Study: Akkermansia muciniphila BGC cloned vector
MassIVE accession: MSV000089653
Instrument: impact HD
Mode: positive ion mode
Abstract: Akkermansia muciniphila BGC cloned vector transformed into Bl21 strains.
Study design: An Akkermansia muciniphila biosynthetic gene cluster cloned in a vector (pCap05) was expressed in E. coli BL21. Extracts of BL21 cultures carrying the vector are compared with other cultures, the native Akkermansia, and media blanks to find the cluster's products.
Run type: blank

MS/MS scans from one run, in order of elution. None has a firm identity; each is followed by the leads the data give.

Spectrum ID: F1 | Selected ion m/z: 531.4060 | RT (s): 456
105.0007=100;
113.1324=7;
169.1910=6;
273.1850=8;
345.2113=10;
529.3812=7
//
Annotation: Likely formula C30H58O5S ([M+H]+, ion C30H59O5S+). A better scan would help confirm this.
Structure candidates for C30H58O5S [M+H]+, most likely first: 39% Didodecyl 3,3'-sulphinylbispropionate, CCCCCCCCCCCCOC(=O)CC[S+]([O-])CCC(=O)OCCCCCCCCCCCC | 61% other
Peaks: 105.0007 C3H5O2S+ | 113.1324 C8H17+ | 273.1850 C18H25O2+ | 345.2113 C18H33O4S+

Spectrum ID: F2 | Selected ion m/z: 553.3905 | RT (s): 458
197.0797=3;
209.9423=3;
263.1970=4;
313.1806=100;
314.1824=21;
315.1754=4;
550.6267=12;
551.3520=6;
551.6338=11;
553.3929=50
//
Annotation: Tentative composition C30H58NaO5S+.
Structure candidates for C30H58O5S [M+Na]+, most likely first: 37% Didodecyl 3,3'-sulphinylbispropionate, CCCCCCCCCCCCOC(=O)CC[S+]([O-])CCC(=O)OCCCCCCCCCCCC | 63% other
Peaks: 313.1806 C15H30NaO3S+ | 553.3929 precursor

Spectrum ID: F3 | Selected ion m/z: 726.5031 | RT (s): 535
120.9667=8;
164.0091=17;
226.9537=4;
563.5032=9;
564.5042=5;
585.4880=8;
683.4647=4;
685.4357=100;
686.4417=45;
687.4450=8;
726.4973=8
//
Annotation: Tentative composition C38H74NNaO8P+. Some main peaks are unassigned, so the spectrum may be mixed.

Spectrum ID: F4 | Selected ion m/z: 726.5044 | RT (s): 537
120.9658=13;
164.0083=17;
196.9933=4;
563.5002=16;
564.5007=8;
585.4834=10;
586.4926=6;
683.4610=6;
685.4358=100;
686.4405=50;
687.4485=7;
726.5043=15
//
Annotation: Tentative composition C38H74NNaO8P+. Some main peaks are unassigned, so the spectrum may be mixed.

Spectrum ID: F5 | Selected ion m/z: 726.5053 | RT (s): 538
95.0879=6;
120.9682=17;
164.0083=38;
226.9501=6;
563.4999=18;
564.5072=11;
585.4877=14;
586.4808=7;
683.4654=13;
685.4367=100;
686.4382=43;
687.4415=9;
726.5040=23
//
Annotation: Tentative composition C38H74NNaO8P+. Some main peaks are unassigned, so the spectrum may be mixed.

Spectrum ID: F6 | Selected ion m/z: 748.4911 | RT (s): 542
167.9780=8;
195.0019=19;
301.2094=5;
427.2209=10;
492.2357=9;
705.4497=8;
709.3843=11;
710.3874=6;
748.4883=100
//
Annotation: Tentative composition C40H72NNaO8P+.
